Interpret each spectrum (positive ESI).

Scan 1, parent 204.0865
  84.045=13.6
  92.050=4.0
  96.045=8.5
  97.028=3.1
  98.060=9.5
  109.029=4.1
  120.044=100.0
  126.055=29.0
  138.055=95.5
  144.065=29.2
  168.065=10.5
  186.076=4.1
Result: Tentatively N-acetylglucosamine, CC(=O)NC1C(O)OC(CO)C(O)C1O or a related isomer (C8H15NO6, [M+H-H2O]+). Class: Organooxygen compounds. Estimated probability 0.70. RT 4.1 min.
Structure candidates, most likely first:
  0.27 N-acetylglucosamine, CC(=O)NC1C(O)OC(CO)C(O)C1O as [M+H-H2O]+
  0.12 N-Acetyl-D-Mannosamine, CC(=O)NC(C=O)C(O)C(O)C(O)CO as [M+H-H2O]+
  0.10 CC(=O)NC1C2OCC(O2)C(O)C1O as [M+H]+
  0.04 CC(=O)NC1C(O)C(O)OC(CO)C1O as [M+H-H2O]+
  0.47 not listed
Peak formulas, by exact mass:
  84.045 C4H6NO+ loss of C4H8O4
  92.050 C6H6N+ loss of C2H8O5
  96.045 C5H6NO+ loss of C3H8O4
  98.060 C5H8NO+ loss of C3H6O4
  109.029 C6H5O2+ loss of C2H9NO3
  120.044 C7H6NO+ loss of CH8O4
  126.055 C6H8NO2+ loss of C2H6O3
  138.055 C7H8NO2+ loss of CH6O3
  144.065 C6H10NO3+ loss of C2H4O2
  168.065 C8H10NO3+ loss of 2 H2O
  186.076 C8H12NO4+ loss of H2O

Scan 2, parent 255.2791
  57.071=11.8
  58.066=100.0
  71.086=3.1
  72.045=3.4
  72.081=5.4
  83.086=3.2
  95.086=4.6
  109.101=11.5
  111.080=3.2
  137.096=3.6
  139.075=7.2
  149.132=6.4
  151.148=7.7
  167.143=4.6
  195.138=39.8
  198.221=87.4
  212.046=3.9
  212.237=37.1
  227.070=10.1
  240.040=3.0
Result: Ion formula probably C16H35N2+. Estimated probability 0.77. RT 4.1 min.
Structure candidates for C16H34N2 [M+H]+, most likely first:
  0.18 1,3-dimethyl-2-undecylimidazolidine, CCCCCCCCCCCC1N(C)CCN1C
  0.82 not listed
Peak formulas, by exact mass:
  57.071 C4H9+ loss of C12H26N2
  58.066 C3H8N+ loss of C13H27N
  72.081 C4H10N+ loss of C12H25N
  95.086 C7H11+ loss of C9H24N2
  109.101 C8H13+ loss of C8H22N2
  198.221 C13H28N+ loss of C3H7N
  212.237 C14H30N+ loss of C2H5N

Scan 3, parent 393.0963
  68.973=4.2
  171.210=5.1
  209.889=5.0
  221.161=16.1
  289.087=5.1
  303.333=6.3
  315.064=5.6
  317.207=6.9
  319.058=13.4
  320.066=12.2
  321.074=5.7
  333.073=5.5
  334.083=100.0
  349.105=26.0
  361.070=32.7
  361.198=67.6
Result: Composition C22H17O7+; not identified further. This scan alone may not settle the call. RT 4.1 min.

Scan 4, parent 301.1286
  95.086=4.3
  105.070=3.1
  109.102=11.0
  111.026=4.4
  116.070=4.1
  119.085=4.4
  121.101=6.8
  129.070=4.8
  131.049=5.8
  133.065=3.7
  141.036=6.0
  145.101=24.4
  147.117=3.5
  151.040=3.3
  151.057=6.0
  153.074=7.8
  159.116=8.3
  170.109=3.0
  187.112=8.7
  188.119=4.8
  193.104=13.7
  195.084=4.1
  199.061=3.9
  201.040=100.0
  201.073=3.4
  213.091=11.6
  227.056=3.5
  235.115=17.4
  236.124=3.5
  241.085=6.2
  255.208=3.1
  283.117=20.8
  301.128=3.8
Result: Formula candidates: C14H21O7+ (score 0.74, explains 62%). Top candidate: [M+H]+ of C14H20O7. If C14H21O7+: fragments: 283.117 C14H19O6+, 201.040 C8H9O6+, 187.112 C13H15O+, 159.116 C12H15+, 145.101 C11H13+, 131.049 C9H7O+, 129.070 C10H9+, 121.101 C9H13+, 119.085 C9H11+, 109.102 C8H13+, 95.086 C7H11+. RT 4.1 min.

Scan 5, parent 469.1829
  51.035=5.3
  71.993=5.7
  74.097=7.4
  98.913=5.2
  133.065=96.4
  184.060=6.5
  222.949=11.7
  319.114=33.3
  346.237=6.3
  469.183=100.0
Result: Ion formula probably C24H30NaO8+. Estimated probability 0.74. RT 4.1 min.
Peak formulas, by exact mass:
  133.065 C9H9O+
  469.183 C24H30NaO8+ precursor

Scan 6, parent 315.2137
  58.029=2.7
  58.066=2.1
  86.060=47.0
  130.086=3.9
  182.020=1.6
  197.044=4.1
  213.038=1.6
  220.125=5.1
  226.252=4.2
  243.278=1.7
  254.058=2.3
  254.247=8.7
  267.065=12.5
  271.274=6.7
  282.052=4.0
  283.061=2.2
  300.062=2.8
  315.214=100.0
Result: Fragments with one fitting formula: 86.060 C4H8NO+. RT 4.1 min.

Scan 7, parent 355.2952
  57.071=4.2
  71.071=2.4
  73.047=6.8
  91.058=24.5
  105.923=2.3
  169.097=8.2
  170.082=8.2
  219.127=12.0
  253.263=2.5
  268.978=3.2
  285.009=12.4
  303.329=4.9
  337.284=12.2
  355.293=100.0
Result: Precursor loses H2O to 337.284. Fragments with one fitting formula: 170.082 C8H12NO3+, 169.097 C8H13N2O2+. RT 4.2 min.

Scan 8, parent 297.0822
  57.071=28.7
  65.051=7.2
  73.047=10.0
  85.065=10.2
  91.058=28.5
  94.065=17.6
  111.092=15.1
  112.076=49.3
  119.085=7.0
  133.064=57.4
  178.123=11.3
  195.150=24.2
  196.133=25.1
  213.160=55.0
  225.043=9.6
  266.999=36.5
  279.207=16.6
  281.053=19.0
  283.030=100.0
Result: Fragments with one fitting formula: 112.076 C6H10NO+, 111.092 C6H11N2+, 94.065 C6H8N+, 85.065 C5H9O+. RT 4.2 min.

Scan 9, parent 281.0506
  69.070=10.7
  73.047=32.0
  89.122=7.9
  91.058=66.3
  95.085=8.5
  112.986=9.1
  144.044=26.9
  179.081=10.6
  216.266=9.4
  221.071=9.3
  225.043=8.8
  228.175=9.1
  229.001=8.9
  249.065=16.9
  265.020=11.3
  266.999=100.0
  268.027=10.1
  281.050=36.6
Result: Likely siloxane background ion. Estimated probability 0.95. RT 4.2 min.

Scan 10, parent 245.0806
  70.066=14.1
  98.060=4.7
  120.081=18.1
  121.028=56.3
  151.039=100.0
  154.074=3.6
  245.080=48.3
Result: Fragments with one fitting formula: 151.039 C8H7O3+. RT 4.2 min.

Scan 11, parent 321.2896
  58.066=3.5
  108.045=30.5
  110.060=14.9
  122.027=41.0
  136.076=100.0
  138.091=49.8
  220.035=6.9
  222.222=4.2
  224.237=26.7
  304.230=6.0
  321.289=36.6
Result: Ion formula probably C20H37N2O+. Estimated probability 0.54. RT 4.2 min.
Peak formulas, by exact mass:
  108.045 C6H6NO+
  110.060 C6H8NO+
  136.076 C8H10NO+ loss of C12H27N
  138.091 C8H12NO+ loss of C12H25N
  222.222 C15H28N+ loss of C5H9NO
  224.237 C15H30N+ loss of C5H7NO
  321.289 C20H37N2O+ precursor

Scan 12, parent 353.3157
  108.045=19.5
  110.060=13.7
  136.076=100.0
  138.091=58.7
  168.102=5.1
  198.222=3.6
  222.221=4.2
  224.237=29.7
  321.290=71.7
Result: Ion formula probably C21H41N2O2+. Estimated probability 0.71. RT 4.2 min.
Peak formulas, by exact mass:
  108.045 C6H6NO+
  110.060 C6H8NO+
  136.076 C8H10NO+
  138.091 C8H12NO+
  168.102 C9H14NO2+ loss of C12H27N
  222.221 C15H28N+ loss of C6H13NO2
  224.237 C15H30N+ loss of C6H11NO2
  321.290 C20H37N2O+ loss of CH4O

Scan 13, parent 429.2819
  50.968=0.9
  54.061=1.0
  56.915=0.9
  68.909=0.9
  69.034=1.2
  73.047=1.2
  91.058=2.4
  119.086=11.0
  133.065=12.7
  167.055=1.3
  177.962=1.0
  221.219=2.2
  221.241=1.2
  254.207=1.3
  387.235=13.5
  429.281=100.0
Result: Formula candidates: C27H41O2S+ (score 0.09, explains 55%). Precursor loses C3H6 to 387.235. Fragments with one fitting formula: 119.086 C9H11+. RT 4.3 min.

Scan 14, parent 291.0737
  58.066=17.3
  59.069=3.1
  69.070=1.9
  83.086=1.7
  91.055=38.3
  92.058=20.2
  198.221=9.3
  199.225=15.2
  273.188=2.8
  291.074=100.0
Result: Fragments with one fitting formula: 91.055 C7H7+, 69.070 C5H9+. Possible markers: 91.055 (benzyl or tropylium). RT 4.4 min.

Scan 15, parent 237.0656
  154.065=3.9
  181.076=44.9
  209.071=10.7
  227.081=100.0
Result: Composition C14H9N2O2+; not identified further. Some main peaks are unassigned, so the spectrum may be mixed. RT 4.4 min.

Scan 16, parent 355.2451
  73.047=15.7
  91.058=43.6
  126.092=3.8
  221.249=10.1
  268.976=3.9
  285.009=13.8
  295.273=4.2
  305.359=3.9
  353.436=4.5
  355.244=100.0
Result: Likely siloxane background ion. Estimated probability 0.95. RT 4.4 min.

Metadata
Source: Streptomyces sp.
Instrument: Q Exactive HF
Title: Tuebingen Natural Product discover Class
